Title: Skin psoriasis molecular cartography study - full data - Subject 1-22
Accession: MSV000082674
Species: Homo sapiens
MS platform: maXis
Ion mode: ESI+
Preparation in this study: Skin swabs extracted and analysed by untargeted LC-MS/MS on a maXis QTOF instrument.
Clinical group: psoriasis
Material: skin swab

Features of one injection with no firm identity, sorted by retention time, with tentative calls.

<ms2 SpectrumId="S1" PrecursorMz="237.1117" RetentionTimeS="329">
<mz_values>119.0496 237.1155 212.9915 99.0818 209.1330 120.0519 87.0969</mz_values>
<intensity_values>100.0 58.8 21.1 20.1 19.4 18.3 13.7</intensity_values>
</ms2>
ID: Tentative formulas, best first: C13H17O4+, score 0.26.

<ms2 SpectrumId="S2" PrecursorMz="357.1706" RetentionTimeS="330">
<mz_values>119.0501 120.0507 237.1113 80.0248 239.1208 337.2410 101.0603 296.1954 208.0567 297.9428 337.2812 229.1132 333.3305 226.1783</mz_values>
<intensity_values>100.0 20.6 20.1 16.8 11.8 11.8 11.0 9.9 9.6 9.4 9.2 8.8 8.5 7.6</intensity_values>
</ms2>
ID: Ion formula probably C21H25O5+. This scan alone may not settle the call.
Peaks:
  80.0248 = C5H4O+•
  101.0603 = C5H9O2+
  119.0501 = C8H7O+
  237.1113 = C13H17O4+

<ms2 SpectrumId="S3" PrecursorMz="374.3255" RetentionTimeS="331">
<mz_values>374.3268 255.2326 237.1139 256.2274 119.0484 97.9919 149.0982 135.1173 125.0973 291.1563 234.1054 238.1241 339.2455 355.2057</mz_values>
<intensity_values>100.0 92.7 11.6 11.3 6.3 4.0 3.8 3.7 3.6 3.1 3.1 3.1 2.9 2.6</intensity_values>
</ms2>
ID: Ion formula probably C21H44NO4+. This scan alone may not settle the call.
Peaks:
  119.0484 = C8H7O+
  255.2326 = C16H31O2+
  256.2274 = C15H30NO2+
  374.3268 = C21H44NO4+ precursor

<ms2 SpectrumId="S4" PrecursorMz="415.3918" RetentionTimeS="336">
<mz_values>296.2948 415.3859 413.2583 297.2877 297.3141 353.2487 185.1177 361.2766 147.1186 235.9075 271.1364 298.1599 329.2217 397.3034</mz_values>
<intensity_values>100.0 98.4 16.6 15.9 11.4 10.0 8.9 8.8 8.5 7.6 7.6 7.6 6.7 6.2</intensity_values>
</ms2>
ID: [M]+ of C24H51N2O3; a weak lead is CCCCCCCCCCCCCCCC(=O)NCCC[N+](C)(C)CC(O)CO or something close to it. This scan alone may not settle the call.
Peaks:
  185.1177 = C10H17O3+
  296.2948 = C19H38NO+
  297.2877 = C18H37N2O+
  297.3141 = C20H41O+
  415.3859 = C24H51N2O3+ precursor
Structure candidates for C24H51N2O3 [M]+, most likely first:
  CCCCCCCCCCCCCCCC(=O)NCCC[N+](C)(C)CC(O)CO: 0.51
  none of these: 0.49

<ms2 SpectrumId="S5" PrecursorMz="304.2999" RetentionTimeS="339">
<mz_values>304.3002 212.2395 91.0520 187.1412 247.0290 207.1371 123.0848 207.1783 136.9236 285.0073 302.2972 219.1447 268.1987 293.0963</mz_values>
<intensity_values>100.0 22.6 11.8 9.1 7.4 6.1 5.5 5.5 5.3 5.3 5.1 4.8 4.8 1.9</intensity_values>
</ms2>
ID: Ion formula probably C21H38N+.

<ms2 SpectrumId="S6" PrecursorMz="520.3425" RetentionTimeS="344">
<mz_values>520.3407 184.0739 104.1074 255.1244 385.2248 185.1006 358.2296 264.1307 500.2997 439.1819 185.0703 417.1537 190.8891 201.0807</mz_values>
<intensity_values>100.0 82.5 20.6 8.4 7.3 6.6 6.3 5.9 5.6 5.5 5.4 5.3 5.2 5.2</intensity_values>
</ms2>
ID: Ion formula probably C26H51NO7P+. Likely class: Glycerophospholipids.
Peaks:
  104.1074 = C5H14NO+
  184.0739 = C5H15NO4P+
  520.3407 = C26H51NO7P+ precursor

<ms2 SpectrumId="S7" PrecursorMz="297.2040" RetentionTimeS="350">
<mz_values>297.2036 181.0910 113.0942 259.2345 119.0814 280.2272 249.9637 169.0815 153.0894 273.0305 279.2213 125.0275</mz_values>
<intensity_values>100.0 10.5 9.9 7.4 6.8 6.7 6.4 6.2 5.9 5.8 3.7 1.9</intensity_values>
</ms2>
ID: Ion formula C15H30NaO4+; adduct and structure open. This ion alone may not settle the call.

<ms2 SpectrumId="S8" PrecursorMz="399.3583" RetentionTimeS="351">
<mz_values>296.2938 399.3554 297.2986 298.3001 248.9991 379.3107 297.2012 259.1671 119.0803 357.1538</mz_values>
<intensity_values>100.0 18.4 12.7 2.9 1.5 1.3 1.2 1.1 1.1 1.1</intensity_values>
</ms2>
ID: Likely pendecamaine, CCCCCCCCCCCCCCCC(=O)NCCC[N+](C)(C)CC(=O)[O-] or a close isomer (C23H46N2O3, [M+H]+). Likely class: Carboxylic acids and derivatives.
Peaks:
  296.2938 = C19H38NO+
  399.3554 = C23H47N2O3+ precursor
Structure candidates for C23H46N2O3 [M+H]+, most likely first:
  pendecamaine, CCCCCCCCCCCCCCCC(=O)NCCC[N+](C)(C)CC(=O)[O-]: 0.80
  none of these: 0.20

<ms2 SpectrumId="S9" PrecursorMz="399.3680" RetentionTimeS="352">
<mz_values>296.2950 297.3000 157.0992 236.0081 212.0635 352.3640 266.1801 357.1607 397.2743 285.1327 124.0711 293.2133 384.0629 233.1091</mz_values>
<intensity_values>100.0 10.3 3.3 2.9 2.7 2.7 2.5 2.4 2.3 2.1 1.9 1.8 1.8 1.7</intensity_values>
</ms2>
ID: Tentative formulas, best first: C22H47N4O2+, score 0.10.

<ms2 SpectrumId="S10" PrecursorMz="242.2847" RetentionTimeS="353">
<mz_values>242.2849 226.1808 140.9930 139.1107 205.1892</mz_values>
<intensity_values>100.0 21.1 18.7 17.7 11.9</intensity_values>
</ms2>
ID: Ion formula probably C16H36N+.

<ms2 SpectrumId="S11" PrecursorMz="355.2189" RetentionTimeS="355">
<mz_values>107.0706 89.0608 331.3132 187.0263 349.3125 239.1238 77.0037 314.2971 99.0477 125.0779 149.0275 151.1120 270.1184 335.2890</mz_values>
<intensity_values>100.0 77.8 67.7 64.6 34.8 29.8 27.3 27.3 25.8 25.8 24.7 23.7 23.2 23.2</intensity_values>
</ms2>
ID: Low-mass fragments fit 107.0706 C4H11O3+, 89.0608 C4H9O2+.

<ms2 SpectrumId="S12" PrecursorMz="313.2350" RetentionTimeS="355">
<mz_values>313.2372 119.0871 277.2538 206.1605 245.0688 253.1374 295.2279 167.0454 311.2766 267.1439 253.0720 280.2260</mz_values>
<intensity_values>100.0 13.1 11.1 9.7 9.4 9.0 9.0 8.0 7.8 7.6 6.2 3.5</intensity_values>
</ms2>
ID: Ion formula probably C18H33O4+. This scan alone may not settle the call.

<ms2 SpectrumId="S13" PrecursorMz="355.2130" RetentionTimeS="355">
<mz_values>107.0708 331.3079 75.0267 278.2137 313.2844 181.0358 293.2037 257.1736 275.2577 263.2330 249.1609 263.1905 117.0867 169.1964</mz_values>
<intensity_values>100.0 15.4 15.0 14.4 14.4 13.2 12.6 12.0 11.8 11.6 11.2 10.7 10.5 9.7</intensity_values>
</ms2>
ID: [M+H]+ of C16H34O6S; a weak lead is 2-(2-dodecoxyethoxy)ethyl hydrogen sulfate, CCCCCCCCCCCCOCCOCCOS(=O)(=O)O or something close to it. Likely class: Organic sulfuric acids and derivatives. This scan alone may not settle the call.
Peaks:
  75.0267 = C3H7S+
  107.0708 = C4H11O3+
  257.1736 = C14H25O4+ (C2H10O2S lost)
  275.2577 = C16H35O3+ (SO3 lost)
Structure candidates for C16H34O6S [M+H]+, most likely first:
  2-(2-dodecoxyethoxy)ethyl hydrogen sulfate, CCCCCCCCCCCCOCCOCCOS(=O)(=O)O: 0.69
  none of these: 0.31

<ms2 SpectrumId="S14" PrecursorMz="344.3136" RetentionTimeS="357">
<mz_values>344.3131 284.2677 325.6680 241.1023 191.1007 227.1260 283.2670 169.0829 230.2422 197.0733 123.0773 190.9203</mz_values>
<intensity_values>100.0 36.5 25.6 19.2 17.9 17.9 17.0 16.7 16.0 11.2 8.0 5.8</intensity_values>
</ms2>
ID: Ion formula probably C20H42NO3+. This scan alone may not settle the call. Much of the strong signal is not assigned to this ion.

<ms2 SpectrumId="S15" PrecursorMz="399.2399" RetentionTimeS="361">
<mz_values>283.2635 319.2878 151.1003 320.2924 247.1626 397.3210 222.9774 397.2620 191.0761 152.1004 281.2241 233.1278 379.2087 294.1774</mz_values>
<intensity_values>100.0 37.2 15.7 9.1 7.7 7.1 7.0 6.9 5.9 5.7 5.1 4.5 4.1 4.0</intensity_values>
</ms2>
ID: Ion formula C18H39O7S+; adduct and structure open. This scan alone may not settle the call. Much of the strong signal is not assigned to this ion.

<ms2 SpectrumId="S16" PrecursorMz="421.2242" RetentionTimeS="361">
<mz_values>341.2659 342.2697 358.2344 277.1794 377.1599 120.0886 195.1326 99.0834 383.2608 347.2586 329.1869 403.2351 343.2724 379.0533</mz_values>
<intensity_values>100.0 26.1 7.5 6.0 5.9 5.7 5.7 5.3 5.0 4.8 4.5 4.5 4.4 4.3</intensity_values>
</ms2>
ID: C18H38NaO7S+; most likely C18H38O7S as [M+Na]+. No structure assigned. Likely class: Organic sulfuric acids and derivatives. This scan alone may not settle the call.
Peaks:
  277.1794 = C17H25O3+
  341.2659 = C18H38NaO4+ (SO3 lost)
  377.1599 = C15H30NaO7S+ (C3H8 lost)
Structure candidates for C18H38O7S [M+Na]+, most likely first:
  2-[2-(2-dodecoxyethoxy)ethoxy]ethyl hydrogen sulfate, CCCCCCCCCCCCOCCOCCOCCOS(=O)(=O)O: 0.41
  none of these: 0.59

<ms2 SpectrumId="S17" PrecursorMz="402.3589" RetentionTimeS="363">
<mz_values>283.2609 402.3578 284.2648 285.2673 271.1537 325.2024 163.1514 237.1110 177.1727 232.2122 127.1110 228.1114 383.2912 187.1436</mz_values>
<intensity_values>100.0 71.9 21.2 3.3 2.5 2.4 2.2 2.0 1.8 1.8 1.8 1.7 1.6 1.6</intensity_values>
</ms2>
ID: Ion formula probably C23H48NO4+. This scan alone may not settle the call.
Peaks:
  283.2609 = C18H35O2+
  402.3578 = C23H48NO4+ precursor

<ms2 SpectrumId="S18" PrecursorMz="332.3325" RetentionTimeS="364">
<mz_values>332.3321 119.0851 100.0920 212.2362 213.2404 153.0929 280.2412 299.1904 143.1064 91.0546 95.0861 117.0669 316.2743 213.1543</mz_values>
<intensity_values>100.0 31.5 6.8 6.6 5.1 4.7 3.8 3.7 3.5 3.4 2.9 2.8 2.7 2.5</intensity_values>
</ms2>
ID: [M]+ of C23H42N; a weak lead is dodecyl-[(4-ethylphenyl)methyl]-dimethylazanium, CCCCCCCCCCCC[N+](C)(C)Cc1ccc(CC)cc1 or something close to it. Likely class: Benzene and substituted derivatives. This scan alone may not settle the call.
Peaks:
  91.0546 = C7H7+
  95.0861 = C7H11+
  119.0851 = C9H11+
  212.2362 = C14H30N+
  332.3321 = C23H42N+ precursor
Structure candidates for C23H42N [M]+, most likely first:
  dodecyl-[(4-ethylphenyl)methyl]-dimethylazanium, CCCCCCCCCCCC[N+](C)(C)Cc1ccc(CC)cc1: 0.67
  none of these: 0.33

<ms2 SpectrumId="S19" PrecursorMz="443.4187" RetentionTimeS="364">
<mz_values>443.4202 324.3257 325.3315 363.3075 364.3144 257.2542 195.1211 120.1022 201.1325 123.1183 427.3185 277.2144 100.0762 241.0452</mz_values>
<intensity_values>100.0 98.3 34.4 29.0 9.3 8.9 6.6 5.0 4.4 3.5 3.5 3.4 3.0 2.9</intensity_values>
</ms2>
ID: Ion formula probably C26H55N2O3+. Likely class: Fatty Acyls.
Peaks:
  120.1022 = C5H14NO2+
  324.3257 = C21H42NO+
  443.4202 = C26H55N2O3+ precursor
Structure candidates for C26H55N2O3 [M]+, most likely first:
  CCCCCCCCCCCCCCCCCC(=O)NCCC[N+](C)(C)CC(O)CO: 0.49
  none of these: 0.51

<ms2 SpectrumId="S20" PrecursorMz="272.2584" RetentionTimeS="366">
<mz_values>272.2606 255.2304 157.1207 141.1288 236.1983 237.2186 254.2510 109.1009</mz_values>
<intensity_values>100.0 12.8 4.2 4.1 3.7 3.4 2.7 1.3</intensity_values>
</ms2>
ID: Precursor loses NH3 to 255.2304.

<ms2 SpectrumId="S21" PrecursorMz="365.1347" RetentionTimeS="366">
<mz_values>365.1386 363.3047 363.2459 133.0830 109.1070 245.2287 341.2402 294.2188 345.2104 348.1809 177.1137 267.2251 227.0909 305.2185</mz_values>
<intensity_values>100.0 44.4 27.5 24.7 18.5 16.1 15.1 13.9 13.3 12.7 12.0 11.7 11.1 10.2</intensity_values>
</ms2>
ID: Ion formula probably C20H22NaO5+. This scan alone may not settle the call.

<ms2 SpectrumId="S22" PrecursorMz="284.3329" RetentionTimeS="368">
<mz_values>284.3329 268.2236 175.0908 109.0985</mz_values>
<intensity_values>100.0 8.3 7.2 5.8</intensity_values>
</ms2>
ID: Ion formula probably C19H42N+. This scan alone may not settle the call.

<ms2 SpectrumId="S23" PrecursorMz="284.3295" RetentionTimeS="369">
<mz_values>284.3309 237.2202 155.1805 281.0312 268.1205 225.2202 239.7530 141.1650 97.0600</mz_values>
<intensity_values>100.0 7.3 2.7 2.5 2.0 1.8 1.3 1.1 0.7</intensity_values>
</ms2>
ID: Ion formula probably C19H42N+. This scan alone may not settle the call.

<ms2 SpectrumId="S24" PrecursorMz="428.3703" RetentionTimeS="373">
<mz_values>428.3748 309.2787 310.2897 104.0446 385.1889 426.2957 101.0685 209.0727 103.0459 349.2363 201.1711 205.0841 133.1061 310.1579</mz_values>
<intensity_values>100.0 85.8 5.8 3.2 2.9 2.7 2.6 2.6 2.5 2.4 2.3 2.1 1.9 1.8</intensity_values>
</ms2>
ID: Ion formula C25H50NO4+; adduct and structure open. This scan alone may not settle the call.
Peaks:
  309.2787 = C20H37O2+
  428.3748 = C25H50NO4+ precursor

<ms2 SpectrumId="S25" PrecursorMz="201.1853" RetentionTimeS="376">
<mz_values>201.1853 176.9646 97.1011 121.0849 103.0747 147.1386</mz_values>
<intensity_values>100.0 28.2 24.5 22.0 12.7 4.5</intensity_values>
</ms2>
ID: C12H25O2+; most likely C12H24O2 as [M+H]+. No structure assigned.

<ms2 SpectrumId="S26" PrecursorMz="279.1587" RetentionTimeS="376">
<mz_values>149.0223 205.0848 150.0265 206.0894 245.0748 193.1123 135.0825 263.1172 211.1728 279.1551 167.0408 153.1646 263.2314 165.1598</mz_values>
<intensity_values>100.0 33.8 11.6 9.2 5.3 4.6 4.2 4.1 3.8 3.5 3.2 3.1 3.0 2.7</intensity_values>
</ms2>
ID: [M+H]+ of C16H22O4; a weak lead is Dibutyl phthalate, CCCCOC(=O)c1ccccc1C(=O)OCCCC or something close to it. Likely class: Benzene and substituted derivatives. This scan alone may not settle the call.
Peaks:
  149.0223 = C8H5O3+
  205.0848 = C12H13O3+ (C4H10O lost)
Structure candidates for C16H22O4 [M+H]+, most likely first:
  Dibutyl phthalate, CCCCOC(=O)c1ccccc1C(=O)OCCCC: 0.42
  Butyl isobutyl phthalate, CCCCOC(=O)c1ccccc1C(=O)OCC(C)C: 0.15
  Octyl hydrogen phthalate, CCCCCCCCOC(=O)c1ccccc1C(=O)O: 0.03
  none of these: 0.40

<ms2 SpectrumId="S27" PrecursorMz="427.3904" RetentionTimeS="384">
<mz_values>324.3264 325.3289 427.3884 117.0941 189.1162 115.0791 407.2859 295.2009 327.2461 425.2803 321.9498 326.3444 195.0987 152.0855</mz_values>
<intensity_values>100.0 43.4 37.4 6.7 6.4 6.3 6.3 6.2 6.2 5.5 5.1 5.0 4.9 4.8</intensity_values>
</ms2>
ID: Ion formula probably C25H51N2O3+. This scan alone may not settle the call.
Peaks:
  324.3264 = C21H42NO+
  427.3884 = C25H51N2O3+ precursor
Structure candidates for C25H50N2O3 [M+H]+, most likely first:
  carboxymethyl-dimethyl-[3-(octadecanoylamino)propyl]azanium, CCCCCCCCCCCCCCCCCC(=O)NCCC[N+](C)(C)CC(=O)[O-]: 0.35
  CC(C)CCCCCCCCCCCCCCC(=O)NCCC[N+](C)(C)CC(=O)[O-]: 0.06
  none of these: 0.59

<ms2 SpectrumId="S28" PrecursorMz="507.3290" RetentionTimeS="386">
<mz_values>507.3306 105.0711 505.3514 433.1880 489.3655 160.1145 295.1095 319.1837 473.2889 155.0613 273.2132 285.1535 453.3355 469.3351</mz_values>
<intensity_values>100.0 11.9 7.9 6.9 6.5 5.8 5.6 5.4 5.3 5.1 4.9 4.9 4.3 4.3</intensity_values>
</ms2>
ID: Ion formula probably C27H48NaO7+. This ion alone may not settle the call.

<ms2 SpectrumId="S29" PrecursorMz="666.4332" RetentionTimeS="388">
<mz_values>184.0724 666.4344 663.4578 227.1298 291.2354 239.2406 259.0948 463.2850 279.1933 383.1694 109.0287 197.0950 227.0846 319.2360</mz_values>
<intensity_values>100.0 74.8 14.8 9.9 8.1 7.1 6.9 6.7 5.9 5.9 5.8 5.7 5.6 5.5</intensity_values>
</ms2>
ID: Ion formula probably C33H65NO10P+. Likely class: Glycerophospholipids.
Peaks:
  109.0287 = C6H5O2+
  184.0724 = C5H15NO4P+
  279.1933 = C17H27O3+
  463.2850 = C23H44O7P+
  666.4344 = C33H65NO10P+ precursor
